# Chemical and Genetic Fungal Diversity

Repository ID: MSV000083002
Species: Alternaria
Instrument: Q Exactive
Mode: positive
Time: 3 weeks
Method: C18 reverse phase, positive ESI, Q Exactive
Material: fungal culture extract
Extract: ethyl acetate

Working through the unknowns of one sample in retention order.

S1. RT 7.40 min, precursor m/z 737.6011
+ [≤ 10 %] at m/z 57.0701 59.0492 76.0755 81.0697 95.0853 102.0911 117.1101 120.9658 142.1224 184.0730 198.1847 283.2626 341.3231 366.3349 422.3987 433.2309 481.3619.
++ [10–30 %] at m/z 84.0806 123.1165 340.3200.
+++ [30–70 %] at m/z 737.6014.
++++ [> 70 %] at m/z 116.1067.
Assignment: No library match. Formula candidates: C43H81N2O7+ 0.66. Assuming C43H81N2O7+: main product ions: 340.3200 C21H42NO2+, 283.2626 C18H35O2+, 142.1224 C8H16NO+, 123.1165 C9H15+, 116.1067 C6H14NO+, 102.0911 C5H12NO+, 84.0806 C5H10N+, 81.0697 C6H9+.

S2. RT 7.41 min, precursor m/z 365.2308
++ [10–30 %] at m/z 62.0601 81.0697 [C6H9+] 87.0438 [C4H7O2+] 95.0490 [C6H7O+] 95.0853 [C7H11+] 104.0703 107.0852 [C8H11+] 109.1010 [C8H13+] 119.0852 [C9H11+] 121.1008 123.0436 [C7H7O2+] 141.0543 [C7H9O3+] 145.1008 [C11H13+] 147.1164 [C11H15+] 187.1477 [C14H19+] 221.1163 [C13H17O3+] 311.1997 [C21H27O2+].
+++ [30–70 %] at m/z 189.1633 [C14H21+] 305.2659 329.2101 [C21H29O3+] 347.2206 [C21H31O4+].
++++ [> 70 %] at m/z 304.2625.
Assignment: Likely formula C21H32O5 ([M+H]+, ion C21H33O5+). This scan alone may not settle the call.

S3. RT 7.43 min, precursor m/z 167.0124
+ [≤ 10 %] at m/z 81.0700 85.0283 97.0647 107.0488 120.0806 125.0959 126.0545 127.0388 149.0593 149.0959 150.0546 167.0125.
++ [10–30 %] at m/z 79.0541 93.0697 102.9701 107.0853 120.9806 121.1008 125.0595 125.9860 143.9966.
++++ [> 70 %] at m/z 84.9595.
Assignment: Likely inorganic or metal-containing ion. This scan alone may not settle the call.

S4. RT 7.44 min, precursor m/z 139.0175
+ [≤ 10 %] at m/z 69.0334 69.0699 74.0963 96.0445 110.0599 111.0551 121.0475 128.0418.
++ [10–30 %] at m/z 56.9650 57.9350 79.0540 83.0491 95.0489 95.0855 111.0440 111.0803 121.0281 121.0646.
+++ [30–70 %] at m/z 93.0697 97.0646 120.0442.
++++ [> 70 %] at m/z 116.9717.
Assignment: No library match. No formula scored well.

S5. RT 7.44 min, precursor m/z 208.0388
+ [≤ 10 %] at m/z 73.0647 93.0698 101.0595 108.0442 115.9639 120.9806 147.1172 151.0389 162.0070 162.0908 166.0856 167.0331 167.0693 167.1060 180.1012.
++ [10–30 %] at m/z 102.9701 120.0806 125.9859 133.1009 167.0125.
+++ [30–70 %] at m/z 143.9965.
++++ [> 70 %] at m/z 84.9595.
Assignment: Likely calcium adduct ion: CaC7H10N3O2+. This scan alone may not settle the call.

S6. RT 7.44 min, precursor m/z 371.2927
++ [10–30 %] at m/z 107.0853 [C8H11+] 109.1009 [C8H13+] 121.1009 123.1164 [C9H15+] 133.1008 135.1165 [C10H15+] 147.1164 [C11H15+] 149.1322 [C11H17+] 161.1320 [C12H17+] 163.1476 [C12H19+] 164.1065 187.1477 [C14H19+] 261.1841 [C17H25O2+] 297.2567 [C22H33+].
+++ [30–70 %] at m/z 81.0697 [C6H9+] 95.0853 [C7H11+] 136.1118 155.1062 [C9H15O2+] 325.3282 371.2933 [C25H39O2+ (precursor)].
++++ [> 70 %] at m/z 182.1171 200.1276.
Assignment: Ion formula C25H39O2+; adduct and structure open. This scan alone may not settle the call.

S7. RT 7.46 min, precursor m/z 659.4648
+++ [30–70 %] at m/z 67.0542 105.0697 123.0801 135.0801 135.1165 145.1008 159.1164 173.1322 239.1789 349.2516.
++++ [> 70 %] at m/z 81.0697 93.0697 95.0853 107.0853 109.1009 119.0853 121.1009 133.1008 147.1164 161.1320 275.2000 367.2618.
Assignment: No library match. Formula candidates: C43H63O5+ 0.77. Top candidate: [M+H]+ of C43H62O5. Assuming C43H63O5+: assigned ions: 367.2618 C25H35O2+, 349.2516 C25H33O+, 275.2000 C18H27O2+, 239.1789 C18H23+, 173.1322 C13H17+, 161.1320 C12H17+, 159.1164 C12H15+, 147.1164 C11H15+, 145.1008 C11H13+, 135.1165 C10H15+, 135.0801 C9H11O+, 123.0801 C8H11O+, 119.0853 C9H11+, 109.1009 C8H13+, 107.0853 C8H11+, 105.0697 C8H9+, 95.0853 C7H11+, 93.0697 C7H9+, 81.0697 C6H9+, 67.0542 C5H7+.

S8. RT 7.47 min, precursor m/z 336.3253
++ [10–30 %] at m/z 71.0854 [C5H11+] 93.0697 [C7H9+] 111.1165 [C8H15+] 133.1009 135.1166 [C10H15+] 147.1163 [C11H15+] 161.1319 [C12H17+] 229.9589.
+++ [30–70 %] at m/z 55.0544 [C4H7+] 57.0700 [C4H9+] 67.0542 [C5H7+] 69.0698 [C5H9+] 83.0853 [C6H11+] 97.1010 [C7H13+] 109.1010 [C8H13+] 121.1010 123.1165 [C9H15+] 301.2882 [C22H37+] 319.2988 [C22H39O+] 336.3250 [C22H42NO+ (precursor)].
++++ [> 70 %] at m/z 81.0697 [C6H9+] 95.0853 [C7H11+].
Assignment: Tentatively the lipid FA 22:2 amide (C22H41NO, [M+H]+).

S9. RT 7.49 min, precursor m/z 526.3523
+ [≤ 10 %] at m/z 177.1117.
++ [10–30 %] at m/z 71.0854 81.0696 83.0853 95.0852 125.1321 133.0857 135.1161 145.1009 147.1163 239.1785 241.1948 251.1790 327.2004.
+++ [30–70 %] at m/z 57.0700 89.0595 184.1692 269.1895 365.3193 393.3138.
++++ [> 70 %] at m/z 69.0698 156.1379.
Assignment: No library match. No formula scored well. Fragments with one fitting formula: 156.1379 C9H18NO+, 147.1163 C11H15+, 145.1009 C11H13+, 135.1161 C10H15+, 125.1321 C9H17+, 95.0852 C7H11+, 89.0595 C4H9O2+, 83.0853 C6H11+, 81.0696 C6H9+, 71.0854 C5H11+, 69.0698 C5H9+, 57.0700 C4H9+. Commonly read as 89.0595 (polyethylene glycol unit), though other structures fit.

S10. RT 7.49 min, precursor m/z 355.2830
++ [10–30 %] at m/z 93.0697 [C7H9+] 119.0852 [C9H11+] 133.1009 135.1165 [C10H15+] 147.1165 [C11H15+] 161.1320 [C12H17+] 163.1477 [C12H19+].
+++ [30–70 %] at m/z 67.0542 [C5H7+] 69.0698 [C5H9+] 83.0853 [C6H11+] 97.1010 [C7H13+] 107.0853 [C8H11+] 121.1009 123.1165 [C9H15+] 149.1322 [C11H17+] 337.2724 [C21H37O3+] 355.2864 [C21H39O4+ (precursor)].
++++ [> 70 %] at m/z 81.0697 [C6H9+] 95.0853 [C7H11+] 109.1010 [C8H13+] 245.2258 [C18H29+] 263.2364 [C18H31O+].
Assignment: Likely formula C21H38O4 ([M+H]+, ion C21H39O4+).

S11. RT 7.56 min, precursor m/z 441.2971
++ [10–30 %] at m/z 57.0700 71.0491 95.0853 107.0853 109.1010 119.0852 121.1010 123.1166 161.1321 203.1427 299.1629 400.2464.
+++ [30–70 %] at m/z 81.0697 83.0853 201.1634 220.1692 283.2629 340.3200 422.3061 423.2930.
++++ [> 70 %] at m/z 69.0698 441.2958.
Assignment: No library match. No formula scored well. Fragments with one fitting formula: 161.1321 C12H17+, 123.1166 C9H15+, 119.0852 C9H11+, 109.1010 C8H13+, 107.0853 C8H11+, 95.0853 C7H11+, 83.0853 C6H11+, 81.0697 C6H9+, 71.0491 C4H7O+, 69.0698 C5H9+, 57.0700 C4H9+.

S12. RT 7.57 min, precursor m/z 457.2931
++ [10–30 %] at m/z 57.0701 [C4H9+] 81.0698 [C6H9+] 83.0854 [C6H11+] 85.0646 [C5H9O+] 95.0854 [C7H11+] 107.0489 [C7H7O+] 107.0853 [C8H11+] 109.1010 [C8H13+] 121.1009 123.1169 [C9H15+] 147.1165 [C11H15+] 162.1270 163.1113 [C11H15O+] 250.1072 422.3060 439.2784.
+++ [30–70 %] at m/z 190.1222 208.1329 268.1540.
++++ [> 70 %] at m/z 69.0699 [C5H9+] 226.1433 457.2917 [C28H41O5+ (precursor)].
Assignment: Ion formula probably C28H41O5+. This scan alone may not settle the call.

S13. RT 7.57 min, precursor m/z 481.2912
+ [≤ 10 %] at m/z 89.0595 133.0858 283.1746 356.2266 396.2496 463.2773.
+++ [30–70 %] at m/z 355.2233 [C21H32NaO3+].
++++ [> 70 %] at m/z 481.2911 [C28H42NaO5+ (precursor)].
Assignment: Likely formula C28H42O5 ([M+Na]+, ion C28H42NaO5+).
Possible structures for C28H42O5 [M+Na]+ (probability): 0.30 Chaxine B, CC(C)C(C)C=CC(C)C1CCC2C(=CC(=O)OC3(C)CCC(O)CC3=O)C(=O)CCC21C | 0.05 CC(C)C(C)C=CC(C)C1CCC2C(=CC(=O)OC3CCC(C)(O)C(=O)C3)C(=O)CCC21C | 0.65 not listed

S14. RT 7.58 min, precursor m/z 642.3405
+ [≤ 10 %] at m/z 105.0696 107.0489 [C7H7O+] 121.0645 133.0645 [C9H9O+] 136.0835 145.0644 147.0801 [C10H11O+] 159.0802 [C11H11O+] 161.0957 [C11H13O+] 163.0753 189.0905 192.1096 209.1164 325.1787 [C21H25O3+] 327.1941 419.2207 457.2360 476.2493.
++ [10–30 %] at m/z 173.0957 [C12H13O+] 475.2463 [C30H35O5+].
++++ [> 70 %] at m/z 135.0801 [C9H11O+] 191.1062 [C12H15O2+ (*C(C)(C)c1ccc(OCC2CO2)cc1)].
Assignment: Likely CC(C)(c1ccc(OCC(O)COc2ccc(C(C)(C)c3ccc(OCC4CO4)cc3)cc2)cc1)c1ccc(OCC2CO2)cc1 (C39H44O7, [M+NH4]+). Class: Benzene and substituted derivatives.
Possible structures for C39H44O7 [M+NH4]+ (probability): 0.70 CC(C)(c1ccc(OCC(O)COc2ccc(C(C)(C)c3ccc(OCC4CO4)cc3)cc2)cc1)c1ccc(OCC2CO2)cc1 | 0.30 not listed

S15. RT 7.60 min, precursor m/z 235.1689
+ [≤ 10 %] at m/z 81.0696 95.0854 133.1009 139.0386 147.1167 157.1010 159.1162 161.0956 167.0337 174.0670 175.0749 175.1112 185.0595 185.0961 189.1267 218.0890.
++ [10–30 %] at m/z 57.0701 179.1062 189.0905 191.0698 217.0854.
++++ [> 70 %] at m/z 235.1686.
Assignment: Likely formula C15H22O2 ([M+H]+, ion C15H23O2+).

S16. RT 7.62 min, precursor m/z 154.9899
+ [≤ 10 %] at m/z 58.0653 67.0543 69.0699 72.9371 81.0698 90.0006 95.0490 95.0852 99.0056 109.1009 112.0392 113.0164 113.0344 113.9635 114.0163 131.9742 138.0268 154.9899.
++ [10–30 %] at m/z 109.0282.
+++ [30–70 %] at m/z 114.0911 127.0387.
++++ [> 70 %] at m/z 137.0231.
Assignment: Likely iron adduct ion: FeC4H7N2O+. This scan alone may not settle the call.

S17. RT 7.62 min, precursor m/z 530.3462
+ [≤ 10 %] at m/z 57.0701 69.0335 69.0698 81.0698 85.0283 85.0646 [C5H9O+] 91.0540 [C7H7+] 93.0697 109.0646 111.0802 [C7H11O+] 125.0959 127.0751 [C7H11O2+] 129.0908 134.1042 147.0802 153.0907 [C9H13O2+] 337.2001 485.2884 [C29H41O6+].
++ [10–30 %] at m/z 149.0958 [C10H13O+] 171.1012 [C9H15O3+] 189.1118 [C9H17O4+].
++++ [> 70 %] at m/z 133.1009.
Assignment: Likely formula C31H44O6 ([M+NH4]+, ion C31H48NO6+). Class: Benzene and substituted derivatives.

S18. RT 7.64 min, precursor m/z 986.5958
+ [≤ 10 %] at m/z 69.0698 81.0696 85.0282 85.0646 [C5H9O+] 91.0540 [C7H7+ benzyl/tropylium] 109.0644 111.0801 [C7H11O+] 127.0750 [C7H11O2+] 134.1041 135.0801 [C9H11O+] 147.0802 153.0906 [C9H13O2+] 209.1165 236.1489 337.1997 [C19H29O5+] 486.2902 507.2704.
++ [10–30 %] at m/z 149.0958 [C10H13O+] 171.1012 [C9H15O3+] 189.1117 [C9H17O4+] 485.2884 [C29H41O6+].
++++ [> 70 %] at m/z 133.1009.
Assignment: Likely CCCc1ccc(C2OC(C(O)CO)C3OC(c4ccc(CCC)cc4)OC(CCC)C3O2)cc1 (C29H40O6, [2M+NH4]+). Another ion of the same compound would help confirm this.

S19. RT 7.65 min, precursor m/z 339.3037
+ [≤ 10 %] at m/z 119.0853 [C9H11+] 133.1009 137.1322 [C10H17+] 159.1165 [C12H15+] 163.1477 [C12H19+] 173.1320 [C13H17+] 175.1477 [C13H19+] 189.1633 [C14H21+] 243.2102 [C18H27+].
++ [10–30 %] at m/z 81.0697 [C6H9+] 95.0853 [C7H11+] 107.0853 [C8H11+] 109.1010 [C8H13+] 121.1009 123.1165 [C9H15+] 135.1165 [C10H15+] 147.1165 [C11H15+] 149.1322 [C11H17+] 161.1320 [C12H17+] 201.1634 [C15H21+] 215.1789 [C16H23+].
++++ [> 70 %] at m/z 339.3038 [C25H39+ (precursor)].
Assignment: Ion formula probably C25H39+.
Possible structures for C25H42O2 [M+H-2H2O]+ (probability): 0.11 CC(=CCCC(C)C1CCC2(C)CC3(O)C(C)CCC3C(C)=CCC12)CO | 0.04 CC(=CCCC(C)C1(O)CCC(C)=CCC=C(C)CCC=C(C)CC1)CO | 0.85 not listed

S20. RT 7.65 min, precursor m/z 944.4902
+ [≤ 10 %] at m/z 107.0489 [C7H7O+] 121.0646 133.0645 [C9H9O+] 136.0835 147.0800 161.0956 192.1095 210.1201 267.1372 285.1478 326.1825 419.2201 457.2349 475.2466 493.2570 [C30H37O6+] 494.2617 609.3171.
++ [10–30 %] at m/z 173.0956 [C12H13O+] 325.1788 [C21H25O3+].
+++ [30–70 %] at m/z 191.1062 [C12H15O2+] 209.1167 [C12H17O3+].
++++ [> 70 %] at m/z 135.0801 [C9H11O+].
Assignment: Likely formula C57H66O11 ([M+NH4]+, ion C57H70NO11+).
Possible structures for C57H66O11 [M+NH4]+ (probability): 0.16 CC(C)(c1ccc(OCC(O)CO)cc1)c1ccc(OCC(O)COc2ccc(C(C)(C)c3ccc(OCC(O)COc4ccc(C(C)(C)c5ccc(OCC6CO6)cc5)cc4)cc3)cc2)cc1 (in silico) | 0.84 not listed

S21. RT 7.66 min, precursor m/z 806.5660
+ [≤ 10 %] at m/z 67.0542 [C5H7+] 69.0698 [C5H9+] 71.0729 83.0853 [C6H11+] 93.0697 95.0853 [C7H11+] 97.1010 107.0853 109.1009 [C8H13+] 121.1009 123.1165 135.1166 188.0079 [C4H8NNaO4P+] 601.5175 624.5023 748.4929.
++ [10–30 %] at m/z 81.0697 [C6H9+] 747.4908 [C41H73NaO8P+] 806.5635 [C44H82NNaO8P+ (precursor)].
+++ [30–70 %] at m/z 86.0962 [C5H12N+] 623.4984.
++++ [> 70 %] at m/z 146.9814 [C2H5NaO4P+].
Assignment: Likely formula C44H82NO8P ([M+Na]+, ion C44H82NNaO8P+). Class: Glycerophospholipids.

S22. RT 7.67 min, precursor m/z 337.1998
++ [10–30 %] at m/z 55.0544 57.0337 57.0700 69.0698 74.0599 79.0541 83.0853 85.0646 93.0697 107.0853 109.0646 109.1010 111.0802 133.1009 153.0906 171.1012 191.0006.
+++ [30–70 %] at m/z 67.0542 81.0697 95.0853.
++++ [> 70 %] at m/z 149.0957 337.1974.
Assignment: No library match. No formula scored well. Fragments with one fitting formula: 171.1012 C9H15O3+, 149.0957 C10H13O+, 111.0802 C7H11O+, 109.1010 C8H13+, 109.0646 C7H9O+, 107.0853 C8H11+, 95.0853 C7H11+, 93.0697 C7H9+, 85.0646 C5H9O+, 83.0853 C6H11+, 81.0697 C6H9+, 79.0541 C6H7+, 74.0599 C3H8NO+, 69.0698 C5H9+, 67.0542 C5H7+, 57.0700 C4H9+, 57.0337 C3H5O+, 55.0544 C4H7+.
